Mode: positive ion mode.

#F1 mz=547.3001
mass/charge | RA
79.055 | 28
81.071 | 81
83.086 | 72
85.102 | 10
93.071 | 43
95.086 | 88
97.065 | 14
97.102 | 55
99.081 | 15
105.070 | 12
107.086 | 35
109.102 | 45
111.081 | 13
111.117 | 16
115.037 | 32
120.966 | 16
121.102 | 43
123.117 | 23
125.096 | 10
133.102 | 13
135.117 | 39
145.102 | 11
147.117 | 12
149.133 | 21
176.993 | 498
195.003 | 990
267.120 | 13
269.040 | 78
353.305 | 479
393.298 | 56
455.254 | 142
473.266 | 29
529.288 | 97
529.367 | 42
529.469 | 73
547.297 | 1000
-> Ranked ion formulas (unconfirmed): C25H49NaO9P+ (88% of fragment height). Small ions: 97.102 C7H13+, 95.086 C7H11+, 83.086 C6H11+, 81.071 C6H9+. Retention 10.1 min.

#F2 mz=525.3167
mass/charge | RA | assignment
79.055 | 16 | 
81.071 | 84 | C6H9+
83.086 | 82 | C6H11+
85.102 | 12 | 
93.070 | 32 | 
95.086 | 100 | C7H11+
97.065 | 11 | 
97.102 | 71 | C7H13+
98.985 | 82 | H4O4P+
107.086 | 30 | 
109.102 | 60 | C8H13+
111.081 | 14 | 
111.117 | 25 | 
121.102 | 45 | C9H13+
123.117 | 28 | 
135.117 | 47 | C10H15+
137.133 | 11 | 
149.133 | 26 | 
155.011 | 139 | C3H8O5P+
163.148 | 12 | 
173.021 | 34 | 
247.058 | 14 | 
261.258 | 21 | 
279.268 | 33 | 
353.305 | 1000 | C22H41O3+
463.278 | 12 | 
489.298 | 69 | C25H46O7P+ loss of 2 H2O
525.319 | 48 | precursor
-> A weak lead: LPG 19:1, C25H49O9P, [M+H]+. Estimated probability 0.56. Retention 10.1 min.

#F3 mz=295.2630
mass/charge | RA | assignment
79.055 | 121 | C6H7+
81.071 | 676 | C6H9+
83.086 | 685 | C6H11+
91.055 | 154 | C7H7+
93.070 | 269 | C7H9+
95.086 | 730 | C7H11+
97.065 | 147 | C6H9O+
97.102 | 648 | C7H13+
105.070 | 208 | C8H9+
107.086 | 302 | C8H11+
109.102 | 510 | C8H13+
111.081 | 127 | C7H11O+
111.117 | 303 | C8H15+
119.086 | 275 | C9H11+
121.102 | 376 | C9H13+
123.117 | 273 | C9H15+
125.096 | 118 | C8H13O+
133.101 | 407 | C10H13+
135.117 | 311 | C10H15+
137.096 | 117 | C9H13O+
137.133 | 136 | C10H17+
147.117 | 338 | C11H15+
149.133 | 354 | C11H17+
151.112 | 148 | C10H15O+
161.133 | 333 | C12H17+
163.148 | 239 | C12H19+
165.128 | 125 | C11H17O+
167.143 | 112 | C11H19O+
175.148 | 261 | 
179.143 | 122 | C12H19O+
179.179 | 108 | C13H23+
189.164 | 175 | 
221.226 | 107 | C16H29+ loss of C3H6O2
245.227 | 1000 | C18H29+ loss of CH6O2
263.237 | 799 | C18H31O+ loss of CH4O
277.217 | 111 | 
-> C19H35O2+; most likely C19H34O2 as [M+H]+. No structure assigned. Likely class: Fatty Acyls. Estimated probability 0.83. Retention 10.1 min.

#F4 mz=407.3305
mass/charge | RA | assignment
79.055 | 14 | 
81.071 | 69 | C6H9+
83.086 | 11 | 
91.055 | 12 | 
93.070 | 45 | C7H9+
95.086 | 55 | C7H11+
97.102 | 10 | 
105.070 | 37 | 
107.086 | 43 | C8H11+
109.102 | 57 | C8H13+
119.086 | 37 | 
121.102 | 54 | C9H13+
123.045 | 11 | 
123.117 | 39 | 
133.101 | 32 | 
135.117 | 46 | C10H15+
137.133 | 13 | 
145.101 | 14 | 
147.117 | 51 | C11H15+
149.096 | 1000 | C10H13O+
149.132 | 32 | 
159.117 | 15 | 
161.133 | 36 | 
163.112 | 40 | 
163.149 | 26 | 
173.096 | 16 | 
175.148 | 20 | 
177.164 | 12 | 
187.112 | 11 | 
189.128 | 104 | C13H17O+
189.164 | 19 | 
203.180 | 75 | C15H23+
215.144 | 12 | 
245.226 | 13 | 
271.241 | 12 | 
389.309 | 15 | 
-> Tentative composition C29H43O+. This ion alone may not settle the call. Estimated probability 0.63. Retention 10.1 min.

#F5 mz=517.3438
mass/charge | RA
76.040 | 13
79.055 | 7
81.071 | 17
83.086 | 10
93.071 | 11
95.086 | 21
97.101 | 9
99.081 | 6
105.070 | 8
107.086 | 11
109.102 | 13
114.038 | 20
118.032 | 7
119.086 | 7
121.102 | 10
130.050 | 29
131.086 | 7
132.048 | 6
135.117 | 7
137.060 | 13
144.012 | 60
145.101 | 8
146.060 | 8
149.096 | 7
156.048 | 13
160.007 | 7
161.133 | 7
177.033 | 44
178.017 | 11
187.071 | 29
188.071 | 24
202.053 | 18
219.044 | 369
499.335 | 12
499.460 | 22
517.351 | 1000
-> Small ions: 130.050 C5H8NO3+, 95.086 C7H11+. Retention 10.1 min.

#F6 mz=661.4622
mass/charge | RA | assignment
80.055 | 10 | 
81.071 | 29 | C6H9+
83.086 | 12 | C6H11+
85.102 | 14 | C6H13+
86.097 | 10 | 
89.060 | 23 | 
93.071 | 11 | C7H9+
95.086 | 22 | C7H11+
97.102 | 17 | C7H13+
98.061 | 18 | 
107.086 | 13 | C8H11+
109.102 | 20 | C8H13+
116.071 | 26 | 
117.092 | 14 | C6H13O2+
121.101 | 11 | C9H13+
126.055 | 29 | 
133.102 | 9 | C10H13+
135.117 | 10 | C10H15+
147.118 | 9 | C11H15+
195.114 | 25 | 
213.124 | 154 | 
279.232 | 24 | C18H31O2+
280.236 | 18 | 
298.247 | 11 | 
310.176 | 188 | 
317.211 | 11 | 
333.205 | 13 | 
335.218 | 14 | 
347.220 | 16 | C19H32NaO4+
349.235 | 19 | C19H34NaO4+
351.214 | 20 | C18H32NaO5+
365.231 | 23 | 
367.247 | 28 | C19H36NaO5+
625.446 | 17 | 
643.452 | 57 | 
661.466 | 1000 | precursor
-> C37H66NaO8+; most likely C37H66O8 as [M+Na]+. No structure assigned. Estimated probability 0.83. Retention 10.1 min.

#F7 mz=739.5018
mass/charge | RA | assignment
80.055 | 19 | 
81.071 | 19 | 
86.097 | 1000 | C5H12N+
87.045 | 17 | 
89.060 | 28 | 
93.071 | 11 | 
95.086 | 16 | 
102.068 | 26 | 
116.071 | 294 | C5H10NO2+
117.091 | 15 | 
120.081 | 351 | C8H10N+
120.966 | 91 | 
121.101 | 11 | 
124.081 | 15 | 
133.086 | 25 | 
145.998 | 15 | 
146.094 | 14 | 
177.112 | 18 | 
233.165 | 57 | C14H21N2O+
261.160 | 36 | 
263.139 | 201 | C14H19N2O3+
306.279 | 13 | 
307.282 | 14 | 
317.207 | 13 | 
328.261 | 12 | 
346.275 | 48 | C22H36NO2+
364.285 | 23 | 
415.187 | 16 | 
416.188 | 14 | 
426.238 | 37 | 
427.243 | 33 | 
459.359 | 309 | C28H47N2O3+
477.374 | 15 | 
505.333 | 12 | 
563.368 | 11 | 
721.461 | 18 | 
-> C42H67N4O7+; most likely C42H66N4O7 as [M+H]+. No structure assigned. Likely class: Carboxylic acids and derivatives. Estimated probability 0.90. Retention 10.1 min.
Candidates for C42H66N4O7 [M+H]+, with the chance of each: CCCCCC=CCC=CCCCCCCCC(=O)NC(C(=O)NC(C(=O)NC(Cc1ccccc1)C(=O)N1CCCC1C(=O)O)C(C)CC)C(C)O (in silico), p=18%; other, p=82%

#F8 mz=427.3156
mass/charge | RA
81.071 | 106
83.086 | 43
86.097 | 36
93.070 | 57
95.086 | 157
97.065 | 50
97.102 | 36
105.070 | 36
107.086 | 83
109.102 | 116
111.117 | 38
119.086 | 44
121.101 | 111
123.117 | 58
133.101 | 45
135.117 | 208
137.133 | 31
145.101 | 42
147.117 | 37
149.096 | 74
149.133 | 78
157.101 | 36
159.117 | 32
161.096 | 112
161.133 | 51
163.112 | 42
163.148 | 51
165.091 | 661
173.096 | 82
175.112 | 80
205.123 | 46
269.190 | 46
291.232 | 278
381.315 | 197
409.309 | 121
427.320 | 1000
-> Ranked ion formulas (unconfirmed): C23H43N2O5+ (94% of fragment height). Small ions: 163.148 C12H19+, 161.133 C12H17+, 157.101 C12H13+, 149.133 C11H17+, 147.117 C11H15+, 145.101 C11H13+, 135.117 C10H15+, 133.101 C10H13+, 123.117 C9H15+, 121.101 C9H13+, 119.086 C9H11+, 111.117 C8H15+, 109.102 C8H13+, 107.086 C8H11+, 105.070 C8H9+, 97.102 C7H13+, 97.065 C6H9O+, 95.086 C7H11+, 93.070 C7H9+, 86.097 C5H12N+, 83.086 C6H11+, 81.071 C6H9+. Retention 10.2 min.

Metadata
Sample origin: Mus musculus
Acquired on: Q Exactive
Preparation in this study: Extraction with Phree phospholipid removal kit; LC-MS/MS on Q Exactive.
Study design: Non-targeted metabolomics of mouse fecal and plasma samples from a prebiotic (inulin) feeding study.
Material: feces
Treatment: inulin prebiotic
Extract: Phree phospholipid removal kit
Title: Plasma and Fecal Samples
Repository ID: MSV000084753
